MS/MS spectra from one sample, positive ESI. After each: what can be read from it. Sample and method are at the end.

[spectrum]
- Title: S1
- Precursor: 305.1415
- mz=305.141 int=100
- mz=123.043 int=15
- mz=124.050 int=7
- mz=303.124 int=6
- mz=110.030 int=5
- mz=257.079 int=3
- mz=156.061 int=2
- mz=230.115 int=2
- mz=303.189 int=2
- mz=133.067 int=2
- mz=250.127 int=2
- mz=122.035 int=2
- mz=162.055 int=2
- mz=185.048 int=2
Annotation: Tentative composition C15H18FN4O2+. Eluted at 2.1 min.

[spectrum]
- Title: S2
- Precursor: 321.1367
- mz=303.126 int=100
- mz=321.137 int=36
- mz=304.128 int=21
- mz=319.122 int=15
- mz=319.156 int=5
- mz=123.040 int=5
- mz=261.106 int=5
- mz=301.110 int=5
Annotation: Precursor loses H2O to 303.126. Formula candidates: C17H22ClN2O2+ 0.32; C14H25O6S+ 0.11. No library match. Eluted at 2.1 min.

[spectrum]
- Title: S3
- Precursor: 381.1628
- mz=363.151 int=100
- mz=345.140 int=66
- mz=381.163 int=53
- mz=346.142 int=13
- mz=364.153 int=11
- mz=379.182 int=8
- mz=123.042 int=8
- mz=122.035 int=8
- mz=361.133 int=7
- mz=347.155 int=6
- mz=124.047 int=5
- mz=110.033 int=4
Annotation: Precursor loses H2O to 363.151. Fragments with one fitting formula: 122.035 C5H4N3O+. Formula candidates: C13H25N4O9+ 0.08. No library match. Eluted at 2.1 min.

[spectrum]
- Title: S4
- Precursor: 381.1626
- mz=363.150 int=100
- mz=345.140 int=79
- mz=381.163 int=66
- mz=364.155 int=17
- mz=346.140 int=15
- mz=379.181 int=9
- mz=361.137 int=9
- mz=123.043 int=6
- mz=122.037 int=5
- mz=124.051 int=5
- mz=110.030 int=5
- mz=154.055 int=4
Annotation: Precursor loses H2O to 363.150, 2 H2O to 345.140. Formula candidates: C13H25N4O9+ 0.44; C24H26ClO2+ 0.17. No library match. Eluted at 2.1 min.

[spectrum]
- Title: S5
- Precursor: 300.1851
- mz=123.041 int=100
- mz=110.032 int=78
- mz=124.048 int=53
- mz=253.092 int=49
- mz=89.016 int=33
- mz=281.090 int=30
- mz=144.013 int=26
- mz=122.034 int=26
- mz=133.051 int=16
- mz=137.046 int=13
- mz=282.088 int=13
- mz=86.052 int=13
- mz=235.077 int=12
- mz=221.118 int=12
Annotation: Formula: undetermined. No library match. Eluted at 2.1 min.

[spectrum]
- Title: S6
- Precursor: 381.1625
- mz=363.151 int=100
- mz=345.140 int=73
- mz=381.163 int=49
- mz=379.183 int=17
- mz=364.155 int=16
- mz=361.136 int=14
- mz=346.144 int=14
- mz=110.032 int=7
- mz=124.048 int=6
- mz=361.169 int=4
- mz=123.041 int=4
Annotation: Precursor loses H2O to 363.151, 2 H2O to 345.140. Formula candidates: C24H26ClO2+ 0.51; C23H26O3P+ 0.28; C13H25N4O9+ 0.17. Assuming C24H26ClO2+: fragment formulas: 363.151 C24H24ClO+, 345.140 C24H22Cl+. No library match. Eluted at 2.1 min.

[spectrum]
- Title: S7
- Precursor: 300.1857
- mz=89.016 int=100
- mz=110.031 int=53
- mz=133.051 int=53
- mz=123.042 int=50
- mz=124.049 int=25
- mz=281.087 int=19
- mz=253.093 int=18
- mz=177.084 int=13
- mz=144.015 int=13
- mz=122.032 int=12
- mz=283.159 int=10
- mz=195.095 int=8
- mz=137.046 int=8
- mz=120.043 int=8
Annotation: Precursor loses NH3 to 283.159. Formula: undetermined. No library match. Eluted at 2.2 min.

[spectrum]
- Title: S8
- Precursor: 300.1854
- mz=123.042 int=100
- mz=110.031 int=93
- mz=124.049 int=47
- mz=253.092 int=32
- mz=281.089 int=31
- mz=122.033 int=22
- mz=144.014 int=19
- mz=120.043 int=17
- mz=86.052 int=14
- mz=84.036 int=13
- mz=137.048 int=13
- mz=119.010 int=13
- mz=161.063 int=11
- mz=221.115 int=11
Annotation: Formula: undetermined. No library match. Eluted at 2.2 min.

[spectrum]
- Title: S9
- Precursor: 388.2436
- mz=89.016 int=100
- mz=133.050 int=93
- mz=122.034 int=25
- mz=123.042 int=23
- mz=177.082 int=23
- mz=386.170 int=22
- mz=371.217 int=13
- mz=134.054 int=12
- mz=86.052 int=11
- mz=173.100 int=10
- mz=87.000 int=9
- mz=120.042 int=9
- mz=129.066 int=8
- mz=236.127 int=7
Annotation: Precursor loses NH3 to 371.217. Fragments with one fitting formula: 129.066 C5H9N2O2+. Formula: undetermined. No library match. Eluted at 2.3 min.

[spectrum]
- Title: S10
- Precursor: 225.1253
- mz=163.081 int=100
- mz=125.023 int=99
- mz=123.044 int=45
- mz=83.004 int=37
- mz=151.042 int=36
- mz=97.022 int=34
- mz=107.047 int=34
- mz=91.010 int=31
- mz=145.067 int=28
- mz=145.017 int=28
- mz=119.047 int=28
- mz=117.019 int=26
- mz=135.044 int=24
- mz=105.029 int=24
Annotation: Formula: undetermined. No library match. Eluted at 2.3 min.

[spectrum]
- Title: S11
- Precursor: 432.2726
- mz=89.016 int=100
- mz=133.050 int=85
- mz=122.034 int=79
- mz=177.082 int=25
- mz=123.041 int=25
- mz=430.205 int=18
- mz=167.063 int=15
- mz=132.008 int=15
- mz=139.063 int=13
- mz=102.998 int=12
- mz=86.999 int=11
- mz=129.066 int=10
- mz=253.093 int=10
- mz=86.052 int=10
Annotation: Fragments with one fitting formula: 129.066 C5H9N2O2+. Formula: undetermined. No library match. Eluted at 2.4 min.

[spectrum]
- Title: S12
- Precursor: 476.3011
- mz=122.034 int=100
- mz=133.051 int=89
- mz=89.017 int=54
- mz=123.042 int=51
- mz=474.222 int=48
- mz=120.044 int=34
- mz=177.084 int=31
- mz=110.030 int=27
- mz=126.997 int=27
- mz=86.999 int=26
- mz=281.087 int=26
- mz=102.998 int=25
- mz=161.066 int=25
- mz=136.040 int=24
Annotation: Tentative composition C27H42NO6+. This scan alone may not settle the call. Eluted at 2.4 min.

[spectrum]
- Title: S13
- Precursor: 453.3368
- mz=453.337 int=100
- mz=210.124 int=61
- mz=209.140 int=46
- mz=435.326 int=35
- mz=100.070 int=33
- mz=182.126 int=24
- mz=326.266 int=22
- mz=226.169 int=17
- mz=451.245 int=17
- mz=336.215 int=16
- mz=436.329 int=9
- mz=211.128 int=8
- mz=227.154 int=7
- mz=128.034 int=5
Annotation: Tentative composition C30H45O3+. This scan alone may not settle the call. Eluted at 2.5 min.

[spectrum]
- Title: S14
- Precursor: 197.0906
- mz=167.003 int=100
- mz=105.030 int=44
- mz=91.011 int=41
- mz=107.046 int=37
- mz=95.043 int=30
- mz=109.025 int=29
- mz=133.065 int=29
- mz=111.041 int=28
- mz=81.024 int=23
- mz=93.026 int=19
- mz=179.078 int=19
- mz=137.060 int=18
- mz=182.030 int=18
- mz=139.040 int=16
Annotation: Fragments with one fitting formula: 137.060 C8H9O2+. Formula: undetermined. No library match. Eluted at 2.6 min.

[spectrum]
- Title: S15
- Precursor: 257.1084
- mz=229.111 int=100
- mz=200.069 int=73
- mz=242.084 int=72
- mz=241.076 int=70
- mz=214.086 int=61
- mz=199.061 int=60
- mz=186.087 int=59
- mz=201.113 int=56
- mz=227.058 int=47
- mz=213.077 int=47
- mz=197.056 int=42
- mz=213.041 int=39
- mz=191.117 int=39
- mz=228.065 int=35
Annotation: Formula: undetermined. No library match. Eluted at 2.6 min.

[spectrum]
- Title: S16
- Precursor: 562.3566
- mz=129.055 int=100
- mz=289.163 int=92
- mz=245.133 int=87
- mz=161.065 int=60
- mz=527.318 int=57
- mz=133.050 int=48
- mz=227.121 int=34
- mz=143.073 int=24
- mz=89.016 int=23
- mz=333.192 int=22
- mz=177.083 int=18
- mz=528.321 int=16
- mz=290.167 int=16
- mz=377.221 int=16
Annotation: Precursor loses H2O + NH3 to 527.318. Fragments with one fitting formula: 133.050 C6H5N4+, 129.055 C6H9O3+. Formula: undetermined. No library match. Eluted at 2.9 min.

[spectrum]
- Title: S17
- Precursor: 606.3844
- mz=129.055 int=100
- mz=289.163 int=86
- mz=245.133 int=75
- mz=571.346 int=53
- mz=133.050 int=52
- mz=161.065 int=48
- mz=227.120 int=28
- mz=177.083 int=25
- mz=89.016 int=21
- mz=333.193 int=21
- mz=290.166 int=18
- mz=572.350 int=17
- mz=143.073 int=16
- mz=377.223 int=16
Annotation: Precursor loses H2O + NH3 to 571.346. Fragments with one fitting formula: 133.050 C6H5N4+, 129.055 C6H9O3+. Formula: undetermined. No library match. Eluted at 2.9 min.

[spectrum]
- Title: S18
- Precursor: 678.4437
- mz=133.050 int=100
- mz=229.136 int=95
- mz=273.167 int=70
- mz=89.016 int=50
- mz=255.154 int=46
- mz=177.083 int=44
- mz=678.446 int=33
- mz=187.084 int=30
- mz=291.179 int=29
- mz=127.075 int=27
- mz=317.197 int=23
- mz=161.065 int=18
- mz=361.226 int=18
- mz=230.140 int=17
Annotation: Fragments with one fitting formula: 127.075 C7H11O2+. Formula: undetermined. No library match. Eluted at 3.1 min.

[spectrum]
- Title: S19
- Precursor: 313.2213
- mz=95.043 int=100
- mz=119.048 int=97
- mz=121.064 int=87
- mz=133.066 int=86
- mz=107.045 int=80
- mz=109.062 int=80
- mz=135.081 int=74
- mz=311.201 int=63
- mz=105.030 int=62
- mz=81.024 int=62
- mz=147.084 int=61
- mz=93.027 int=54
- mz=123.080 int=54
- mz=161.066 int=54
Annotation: Formula: undetermined. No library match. Eluted at 3.3 min.

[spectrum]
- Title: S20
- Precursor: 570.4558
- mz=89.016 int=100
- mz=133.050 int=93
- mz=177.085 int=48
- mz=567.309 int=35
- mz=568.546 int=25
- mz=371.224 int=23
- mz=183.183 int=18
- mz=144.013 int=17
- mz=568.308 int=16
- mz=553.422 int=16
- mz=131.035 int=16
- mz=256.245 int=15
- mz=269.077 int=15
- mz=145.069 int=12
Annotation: Formula: undetermined. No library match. Eluted at 3.8 min.

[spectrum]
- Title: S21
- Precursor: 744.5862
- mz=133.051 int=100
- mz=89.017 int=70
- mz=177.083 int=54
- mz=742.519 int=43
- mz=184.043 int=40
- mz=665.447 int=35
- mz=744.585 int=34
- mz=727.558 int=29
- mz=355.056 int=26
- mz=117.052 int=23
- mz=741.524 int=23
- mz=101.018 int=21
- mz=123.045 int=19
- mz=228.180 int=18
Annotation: Precursor loses NH3 to 727.558. Fragments with one fitting formula: 133.051 C6H5N4+, 123.045 C7H7O2+. Formula: undetermined. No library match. Eluted at 4.2 min.

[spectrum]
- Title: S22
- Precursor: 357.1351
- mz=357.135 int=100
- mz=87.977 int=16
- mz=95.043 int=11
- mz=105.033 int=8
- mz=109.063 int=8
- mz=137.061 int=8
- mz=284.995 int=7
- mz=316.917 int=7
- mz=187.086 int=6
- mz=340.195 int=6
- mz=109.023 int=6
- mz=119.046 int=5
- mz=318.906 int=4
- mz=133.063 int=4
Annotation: Fragments with one fitting formula: 105.033 C7H5O+. Commonly read as 105.033 (benzoyl), though other structures fit. Formula: undetermined. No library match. Eluted at 4.3 min.

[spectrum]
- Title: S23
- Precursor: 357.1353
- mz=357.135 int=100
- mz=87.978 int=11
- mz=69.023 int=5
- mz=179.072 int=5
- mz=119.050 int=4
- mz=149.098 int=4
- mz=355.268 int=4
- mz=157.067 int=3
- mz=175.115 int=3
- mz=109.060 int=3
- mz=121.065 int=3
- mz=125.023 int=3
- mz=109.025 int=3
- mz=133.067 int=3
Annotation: Fragments with one fitting formula: 125.023 C6H5O3+, 121.065 C8H9O+. Formula: undetermined. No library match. Eluted at 4.4 min.

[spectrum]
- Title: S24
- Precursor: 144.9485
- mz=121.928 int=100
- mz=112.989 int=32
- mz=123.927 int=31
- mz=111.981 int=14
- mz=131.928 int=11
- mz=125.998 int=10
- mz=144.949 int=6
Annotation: Likely inorganic or metal-containing ion. Estimated probability 0.80. Eluted at 4.7 min.

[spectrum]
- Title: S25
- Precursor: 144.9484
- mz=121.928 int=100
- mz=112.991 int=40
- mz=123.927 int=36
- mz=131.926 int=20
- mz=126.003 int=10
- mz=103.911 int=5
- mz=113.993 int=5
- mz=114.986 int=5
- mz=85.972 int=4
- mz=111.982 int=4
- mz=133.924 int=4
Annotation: Likely inorganic or metal-containing ion. Estimated probability 0.80. Eluted at 4.8 min.

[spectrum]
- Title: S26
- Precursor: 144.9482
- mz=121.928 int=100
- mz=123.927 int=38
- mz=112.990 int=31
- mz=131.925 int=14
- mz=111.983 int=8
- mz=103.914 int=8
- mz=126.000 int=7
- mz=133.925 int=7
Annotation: Likely inorganic or metal-containing ion. Estimated probability 0.80. Eluted at 4.8 min.

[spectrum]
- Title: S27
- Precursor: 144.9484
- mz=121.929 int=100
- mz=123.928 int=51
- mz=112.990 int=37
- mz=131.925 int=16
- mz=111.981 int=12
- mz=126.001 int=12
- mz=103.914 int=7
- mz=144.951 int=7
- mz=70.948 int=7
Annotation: Likely inorganic or metal-containing ion. Estimated probability 0.80. Eluted at 4.9 min.

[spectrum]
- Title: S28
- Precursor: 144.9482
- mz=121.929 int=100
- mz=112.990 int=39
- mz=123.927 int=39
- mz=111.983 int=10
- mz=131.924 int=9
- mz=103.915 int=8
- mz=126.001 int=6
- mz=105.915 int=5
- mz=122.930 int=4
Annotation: Likely inorganic or metal-containing ion. Estimated probability 0.80. Eluted at 5.0 min.

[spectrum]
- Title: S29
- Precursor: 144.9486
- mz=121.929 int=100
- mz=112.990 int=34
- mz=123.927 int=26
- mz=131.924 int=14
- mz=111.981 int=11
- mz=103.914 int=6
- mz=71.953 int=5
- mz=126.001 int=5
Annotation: Likely inorganic or metal-containing ion. Estimated probability 0.80. Eluted at 5.1 min.

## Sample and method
Organism: Pseudo-nitzschia multistriata
Mass spectrometer: impact HD
This injection: material: culture supernatant (exometabolome); extract: methanol; C18 solid phase extraction
Title: Pseudo-nitzschia multistriata
Repository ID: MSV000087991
